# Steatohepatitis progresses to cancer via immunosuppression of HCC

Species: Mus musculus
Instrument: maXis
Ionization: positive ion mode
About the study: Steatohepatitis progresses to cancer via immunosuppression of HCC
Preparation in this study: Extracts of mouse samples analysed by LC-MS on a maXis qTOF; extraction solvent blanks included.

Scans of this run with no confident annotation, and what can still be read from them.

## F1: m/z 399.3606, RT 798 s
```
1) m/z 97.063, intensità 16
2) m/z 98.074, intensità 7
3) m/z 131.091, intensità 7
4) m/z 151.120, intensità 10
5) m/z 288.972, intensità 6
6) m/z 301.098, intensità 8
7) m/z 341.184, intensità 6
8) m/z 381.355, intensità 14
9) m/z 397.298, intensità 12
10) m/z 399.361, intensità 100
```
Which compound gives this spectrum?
The ion is C28H47O+. This scan alone may not settle the call.

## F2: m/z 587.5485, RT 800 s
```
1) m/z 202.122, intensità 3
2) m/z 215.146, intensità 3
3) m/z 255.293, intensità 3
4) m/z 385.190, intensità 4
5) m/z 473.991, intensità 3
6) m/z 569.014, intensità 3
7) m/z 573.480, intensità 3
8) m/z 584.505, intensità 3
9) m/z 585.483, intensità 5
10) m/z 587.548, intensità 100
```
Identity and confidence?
Ion formula probably C36H72N2NaO2+. Another ion of the same compound would help confirm this.

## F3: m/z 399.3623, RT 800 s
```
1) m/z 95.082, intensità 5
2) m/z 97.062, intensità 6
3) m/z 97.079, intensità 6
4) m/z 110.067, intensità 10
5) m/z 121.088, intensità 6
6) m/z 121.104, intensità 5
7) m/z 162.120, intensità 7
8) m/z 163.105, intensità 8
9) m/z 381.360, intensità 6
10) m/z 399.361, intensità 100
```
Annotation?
The ion is C28H47O+. This scan alone may not settle the call.

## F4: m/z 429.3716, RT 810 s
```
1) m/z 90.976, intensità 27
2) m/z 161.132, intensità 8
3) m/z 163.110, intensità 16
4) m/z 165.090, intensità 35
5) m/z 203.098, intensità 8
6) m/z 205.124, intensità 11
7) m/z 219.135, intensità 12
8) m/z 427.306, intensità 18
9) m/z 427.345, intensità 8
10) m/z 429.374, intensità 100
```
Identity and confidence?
Ion formula probably C29H49O2+.

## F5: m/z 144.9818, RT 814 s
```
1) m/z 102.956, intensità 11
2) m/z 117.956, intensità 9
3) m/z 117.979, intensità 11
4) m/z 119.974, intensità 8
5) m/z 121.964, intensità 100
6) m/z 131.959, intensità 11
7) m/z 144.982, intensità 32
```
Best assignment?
The ion is C2H7ClO3P+. This scan alone may not settle the call. Much of the strong signal is not assigned to this ion.

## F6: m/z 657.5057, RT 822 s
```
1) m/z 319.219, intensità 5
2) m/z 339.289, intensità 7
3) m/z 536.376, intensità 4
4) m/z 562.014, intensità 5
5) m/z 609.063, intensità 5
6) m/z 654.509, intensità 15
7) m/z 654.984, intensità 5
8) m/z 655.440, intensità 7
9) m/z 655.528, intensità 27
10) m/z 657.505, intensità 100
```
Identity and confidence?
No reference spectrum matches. No formula scored well.

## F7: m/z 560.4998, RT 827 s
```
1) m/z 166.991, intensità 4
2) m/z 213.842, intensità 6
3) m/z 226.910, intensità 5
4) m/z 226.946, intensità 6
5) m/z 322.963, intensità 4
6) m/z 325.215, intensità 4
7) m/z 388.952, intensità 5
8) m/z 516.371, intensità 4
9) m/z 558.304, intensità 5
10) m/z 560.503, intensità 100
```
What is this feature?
The ion is C34H67NNaO3+. Another ion of the same compound would help confirm this.

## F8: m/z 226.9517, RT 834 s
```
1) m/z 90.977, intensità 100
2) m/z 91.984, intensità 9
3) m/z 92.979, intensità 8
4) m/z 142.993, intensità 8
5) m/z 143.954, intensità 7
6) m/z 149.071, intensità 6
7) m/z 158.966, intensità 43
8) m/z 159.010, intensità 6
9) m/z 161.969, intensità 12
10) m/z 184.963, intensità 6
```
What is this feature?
Likely inorganic or metal-containing ion.
